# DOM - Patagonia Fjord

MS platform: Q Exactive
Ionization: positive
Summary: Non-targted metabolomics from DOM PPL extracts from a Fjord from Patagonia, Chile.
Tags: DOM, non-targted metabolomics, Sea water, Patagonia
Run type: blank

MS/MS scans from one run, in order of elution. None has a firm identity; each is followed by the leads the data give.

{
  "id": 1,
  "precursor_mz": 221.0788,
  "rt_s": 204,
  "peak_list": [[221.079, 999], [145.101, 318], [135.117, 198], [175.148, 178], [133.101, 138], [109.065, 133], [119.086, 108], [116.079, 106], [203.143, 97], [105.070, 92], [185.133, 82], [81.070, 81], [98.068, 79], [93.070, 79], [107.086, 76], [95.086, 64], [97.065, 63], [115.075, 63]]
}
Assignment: Tentative composition C10H14NaO4+. This ion alone may not settle the call.

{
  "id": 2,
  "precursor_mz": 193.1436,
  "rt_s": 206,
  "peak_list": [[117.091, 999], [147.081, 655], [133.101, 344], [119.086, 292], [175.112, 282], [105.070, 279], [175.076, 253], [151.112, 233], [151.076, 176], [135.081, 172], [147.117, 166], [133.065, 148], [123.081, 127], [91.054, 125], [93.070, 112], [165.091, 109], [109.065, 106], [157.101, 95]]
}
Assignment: Ion C9H21O4+, likely [M+H]+ of C9H20O4; structure open.

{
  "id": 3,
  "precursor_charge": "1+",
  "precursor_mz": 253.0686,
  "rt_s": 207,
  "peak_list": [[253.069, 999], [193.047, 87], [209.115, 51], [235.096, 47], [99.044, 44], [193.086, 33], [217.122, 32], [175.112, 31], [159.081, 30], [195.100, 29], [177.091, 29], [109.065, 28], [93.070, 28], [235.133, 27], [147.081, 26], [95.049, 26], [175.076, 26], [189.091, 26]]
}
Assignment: Losses from the precursor: C2H4O2 to 193.047. Small ions: 109.065 C7H9O+, 99.044 C5H7O2+, 95.049 C6H7O+, 93.070 C7H9+.

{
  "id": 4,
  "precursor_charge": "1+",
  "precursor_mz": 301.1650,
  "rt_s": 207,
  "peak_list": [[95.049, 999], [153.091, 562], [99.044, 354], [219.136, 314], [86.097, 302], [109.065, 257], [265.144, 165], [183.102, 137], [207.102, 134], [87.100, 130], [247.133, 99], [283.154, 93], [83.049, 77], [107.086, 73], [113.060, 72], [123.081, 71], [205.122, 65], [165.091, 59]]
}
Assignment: Losses from the precursor: 2 H2O to 265.144. Small ions: 153.091 C9H13O2+, 113.060 C6H9O2+, 109.065 C7H9O+, 107.086 C8H11+, 99.044 C5H7O2+, 95.049 C6H7O+, 86.097 C5H12N+, 83.049 C5H7O+. Commonly read as 86.097 (leucine or isoleucine immonium), though other structures fit.

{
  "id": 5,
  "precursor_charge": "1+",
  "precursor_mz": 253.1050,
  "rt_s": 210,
  "peak_list": [[253.105, 999, "C11H18NaO5+ (precursor)"], [99.044, 77, "C5H7O2+"], [238.102, 66], [235.133, 63], [235.096, 62], [109.065, 59, "C7H9O+"], [175.075, 55, "C11H11O2+"], [217.122, 52], [95.049, 51, "C6H7O+"], [135.080, 50], [147.081, 49, "C10H11O+"], [189.091, 46], [165.091, 45], [193.086, 45, "C11H13O3+"], [221.078, 44, "C10H14NaO4+"], [125.060, 43, "C7H9O2+"], [177.091, 42, "C11H13O2+"], [123.080, 37]]
}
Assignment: Ion C11H18NaO5+, likely [M+Na]+ of C11H18O5; structure open. This ion alone may not settle the call. Confidence 0.73.

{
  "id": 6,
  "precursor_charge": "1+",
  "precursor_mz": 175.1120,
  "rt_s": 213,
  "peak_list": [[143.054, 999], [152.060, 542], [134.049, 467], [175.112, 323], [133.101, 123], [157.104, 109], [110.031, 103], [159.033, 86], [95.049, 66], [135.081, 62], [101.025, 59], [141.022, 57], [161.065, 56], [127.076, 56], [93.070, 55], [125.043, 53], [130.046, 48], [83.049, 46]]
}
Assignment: The ion is C12H15O+. This ion alone may not settle the call. Much of the strong signal is not assigned to this ion.

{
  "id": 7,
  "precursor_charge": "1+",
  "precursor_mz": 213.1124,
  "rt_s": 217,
  "peak_list": [[95.049, 999, "C6H7O+"], [153.091, 960, "C9H13O2+"], [109.065, 687, "C7H9O+"], [99.044, 460, "C5H7O2+"], [135.080, 384], [213.112, 340, "C11H17O4+ (precursor)"], [107.086, 309, "C8H11+"], [195.102, 306, "C11H15O3+"], [167.107, 304, "C10H15O2+"], [93.070, 292, "C7H9+"], [101.048, 225], [100.047, 220], [149.096, 216], [111.080, 215, "C7H11O+"], [177.091, 162, "C11H13O2+"], [97.065, 149, "C6H9O+"], [95.086, 147, "C7H11+"], [125.096, 127]]
}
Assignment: The ion is C11H17O4+. This scan alone may not settle the call. Confidence 0.97.

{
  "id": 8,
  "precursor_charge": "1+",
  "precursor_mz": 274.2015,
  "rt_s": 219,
  "peak_list": [[211.133, 999, "C12H19O3+"], [153.091, 750], [99.044, 548, "C5H7O2+"], [95.049, 458, "C6H7O+"], [169.122, 328, "C10H17O2+"], [151.112, 261], [109.065, 256, "C7H9O+"], [101.060, 189, "C5H9O2+"], [229.144, 182, "C12H21O4+"], [239.092, 177], [274.204, 167, "C14H28NO4+ (precursor)"], [221.117, 123], [135.080, 112], [221.082, 101], [179.070, 93], [239.128, 91], [95.086, 88, "C7H11+"], [193.122, 86, "C12H17O2+"]]
}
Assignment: The ion is C14H28NO4+. This scan alone may not settle the call. Confidence 0.92.
